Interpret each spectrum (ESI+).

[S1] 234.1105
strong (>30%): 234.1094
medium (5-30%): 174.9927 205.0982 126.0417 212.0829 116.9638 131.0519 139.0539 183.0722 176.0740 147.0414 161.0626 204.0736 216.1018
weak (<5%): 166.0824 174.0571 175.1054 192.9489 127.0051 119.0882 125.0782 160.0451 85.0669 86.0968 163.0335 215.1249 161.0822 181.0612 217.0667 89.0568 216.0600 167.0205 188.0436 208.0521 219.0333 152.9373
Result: The ion is C11H17NNaO3+. This ion alone may not settle the call. Retention 2.8 min.

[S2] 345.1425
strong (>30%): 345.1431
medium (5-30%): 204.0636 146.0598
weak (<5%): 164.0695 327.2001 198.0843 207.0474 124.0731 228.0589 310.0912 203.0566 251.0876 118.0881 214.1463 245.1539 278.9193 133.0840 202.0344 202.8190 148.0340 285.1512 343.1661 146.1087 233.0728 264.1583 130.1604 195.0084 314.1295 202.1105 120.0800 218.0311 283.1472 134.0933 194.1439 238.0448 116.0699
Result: Tentative composition C16H22N2NaO5+. Retention 3.0 min.

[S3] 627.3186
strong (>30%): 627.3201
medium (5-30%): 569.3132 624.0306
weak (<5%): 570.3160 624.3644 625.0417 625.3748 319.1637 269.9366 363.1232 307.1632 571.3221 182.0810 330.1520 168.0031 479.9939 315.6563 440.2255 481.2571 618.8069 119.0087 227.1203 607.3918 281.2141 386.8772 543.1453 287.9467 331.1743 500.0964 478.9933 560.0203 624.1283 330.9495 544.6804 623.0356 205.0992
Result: Assigned ions: 569.3132 C34H41N4O4+, 319.1637 C17H23N2O4+, 182.0810 C9H12NO3+. Tentative composition C36H43N4O6+. Retention 3.2 min.

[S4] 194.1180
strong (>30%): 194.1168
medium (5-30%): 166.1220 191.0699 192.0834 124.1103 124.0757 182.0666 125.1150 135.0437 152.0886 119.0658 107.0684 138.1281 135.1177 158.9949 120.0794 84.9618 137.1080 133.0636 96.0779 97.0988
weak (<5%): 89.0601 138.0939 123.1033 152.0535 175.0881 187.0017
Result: Main product ions: 166.1220 C10H16NO+, 138.1281 C9H16N+, 135.0437 C8H7O2+, 124.0757 C7H10NO+. The ion is C11H16NO2+. Retention 3.2 min.

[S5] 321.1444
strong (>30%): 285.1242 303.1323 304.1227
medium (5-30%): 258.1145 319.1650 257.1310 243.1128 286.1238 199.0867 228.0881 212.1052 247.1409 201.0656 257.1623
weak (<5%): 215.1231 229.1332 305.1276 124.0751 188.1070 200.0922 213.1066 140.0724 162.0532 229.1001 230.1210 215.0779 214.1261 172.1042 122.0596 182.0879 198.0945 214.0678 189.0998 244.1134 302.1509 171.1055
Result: C16H21N2O5+; most likely C16H20N2O5 as [M+H]+. No structure assigned. Retention 3.3 min.

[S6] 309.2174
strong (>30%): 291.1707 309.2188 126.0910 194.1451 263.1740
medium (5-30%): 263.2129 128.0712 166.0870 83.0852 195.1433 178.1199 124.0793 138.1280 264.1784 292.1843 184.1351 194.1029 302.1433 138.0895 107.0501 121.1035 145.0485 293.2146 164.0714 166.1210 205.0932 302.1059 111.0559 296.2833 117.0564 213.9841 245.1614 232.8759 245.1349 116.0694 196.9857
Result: Tentative composition C17H29N2O3+. This scan alone may not settle the call. Retention 3.3 min.

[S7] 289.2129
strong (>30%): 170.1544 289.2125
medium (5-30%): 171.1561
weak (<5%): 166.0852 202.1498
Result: Tentative formulas, best first: C14H29N2O4+ (29% of fragment height). Low-mass fragments fit 170.1544 C10H20NO+. Retention 3.4 min.

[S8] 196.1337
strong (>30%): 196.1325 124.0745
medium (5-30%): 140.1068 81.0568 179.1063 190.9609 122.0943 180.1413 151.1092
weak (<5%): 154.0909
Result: Fragments: 179.1063 C11H15O2+, 140.1068 C8H14NO+. Tentative composition C11H18NO2+. Retention 3.4 min.

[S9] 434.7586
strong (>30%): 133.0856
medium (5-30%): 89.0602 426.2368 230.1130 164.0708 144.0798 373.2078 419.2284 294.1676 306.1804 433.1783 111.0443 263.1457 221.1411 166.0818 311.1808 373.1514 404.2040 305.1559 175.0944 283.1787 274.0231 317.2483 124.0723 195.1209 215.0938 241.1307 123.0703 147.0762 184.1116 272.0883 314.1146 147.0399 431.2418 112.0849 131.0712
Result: Low-mass fragments fit 147.0762 C5H11N2O3+, 133.0856 C6H13O3+, 111.0443 C6H7O2+, 89.0602 C4H9O2+. Retention 3.4 min.

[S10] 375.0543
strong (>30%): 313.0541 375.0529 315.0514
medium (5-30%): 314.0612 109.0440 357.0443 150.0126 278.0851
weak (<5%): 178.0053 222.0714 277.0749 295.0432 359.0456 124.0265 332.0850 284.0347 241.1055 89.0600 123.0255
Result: C18H13ClFN2O4+; most likely C18H12ClFN2O4 as [M+H]+. No structure assigned. Estimated probability 0.85. Retention 3.4 min.
Chance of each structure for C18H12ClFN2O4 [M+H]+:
O=C(c1ccccc1F)c1cc(Cl)ccc1-n1c(C(=O)O)cnc1CO (in silico) 0.14
O=C(O)C(C(=O)O)C1=Nc2ccc(Cl)cc2C(c2ccccc2F)=NC1 0.03
not listed 0.83

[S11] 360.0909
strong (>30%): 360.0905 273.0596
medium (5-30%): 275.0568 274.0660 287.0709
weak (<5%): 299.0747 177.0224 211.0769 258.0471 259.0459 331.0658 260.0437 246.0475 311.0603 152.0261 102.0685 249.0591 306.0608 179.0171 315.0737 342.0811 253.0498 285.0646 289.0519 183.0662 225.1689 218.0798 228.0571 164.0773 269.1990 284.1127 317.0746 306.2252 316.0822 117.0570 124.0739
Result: Tentative formulas, best first: C17H16FN3O3P+ (74% of fragment height). The first would be C17H15FN3O3P as [M+H]+. Retention 3.7 min.

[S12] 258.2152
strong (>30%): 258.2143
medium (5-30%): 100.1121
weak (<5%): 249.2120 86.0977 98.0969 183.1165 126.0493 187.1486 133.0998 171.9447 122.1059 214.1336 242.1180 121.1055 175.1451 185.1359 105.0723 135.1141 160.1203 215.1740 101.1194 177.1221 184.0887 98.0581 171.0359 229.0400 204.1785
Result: No confident match or formula. Retention 3.7 min.

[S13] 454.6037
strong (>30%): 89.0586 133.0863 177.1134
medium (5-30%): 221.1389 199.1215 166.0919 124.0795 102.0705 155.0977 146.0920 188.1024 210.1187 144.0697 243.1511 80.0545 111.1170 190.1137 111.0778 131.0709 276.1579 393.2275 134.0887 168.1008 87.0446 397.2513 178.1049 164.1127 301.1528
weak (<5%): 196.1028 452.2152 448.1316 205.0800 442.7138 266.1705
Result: Low-mass fragments fit 146.0920 C5H12N3O2+, 133.0863 C6H13O3+, 131.0709 C6H11O3+, 111.1170 C8H15+, 87.0446 C4H7O2+. Retention 3.9 min.

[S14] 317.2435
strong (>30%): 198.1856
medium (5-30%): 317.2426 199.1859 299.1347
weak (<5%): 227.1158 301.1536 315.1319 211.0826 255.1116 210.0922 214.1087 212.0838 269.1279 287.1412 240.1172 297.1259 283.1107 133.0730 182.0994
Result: Tentatively 2-[2-(decanoylamino)ethyl-(2-hydroxyethyl)amino]acetic acid, CCCCCCCCCC(=O)NCCN(CCO)CC(=O)O (C16H32N2O4, [M+H]+). This scan alone may not settle the call. Estimated probability 0.68. Retention 4.1 min.
Chance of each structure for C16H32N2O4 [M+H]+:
2-[2-(decanoylamino)ethyl-(2-hydroxyethyl)amino]acetic acid, CCCCCCCCCC(=O)NCCN(CCO)CC(=O)O 0.68
not listed 0.32

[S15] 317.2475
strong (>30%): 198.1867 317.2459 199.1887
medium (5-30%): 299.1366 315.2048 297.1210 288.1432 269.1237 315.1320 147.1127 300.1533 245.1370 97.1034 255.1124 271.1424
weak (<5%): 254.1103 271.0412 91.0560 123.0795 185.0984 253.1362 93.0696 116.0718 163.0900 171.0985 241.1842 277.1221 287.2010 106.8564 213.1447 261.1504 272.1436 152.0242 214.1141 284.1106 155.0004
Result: The ion is C21H33O2+. This scan alone may not settle the call. Much of the strong signal is not assigned to this ion. Retention 4.1 min.

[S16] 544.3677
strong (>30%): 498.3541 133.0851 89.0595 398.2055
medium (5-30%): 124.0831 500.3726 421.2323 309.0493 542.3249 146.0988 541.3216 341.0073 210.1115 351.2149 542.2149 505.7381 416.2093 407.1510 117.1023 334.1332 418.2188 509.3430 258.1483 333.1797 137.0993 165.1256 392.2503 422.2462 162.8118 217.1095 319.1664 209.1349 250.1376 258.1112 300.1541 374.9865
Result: Low-mass fragments fit 117.1023 C5H13N2O+, 89.0595 C4H9O2+. Retention 4.2 min.

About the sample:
Organism: Homo sapiens
MS platform: maXis
Study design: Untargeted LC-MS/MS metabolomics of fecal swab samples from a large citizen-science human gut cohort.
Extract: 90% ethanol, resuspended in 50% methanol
Material: feces
Clinical group: unhealthy (not otherwise specified)
Dataset: AmericanGut3K dataset
MassIVE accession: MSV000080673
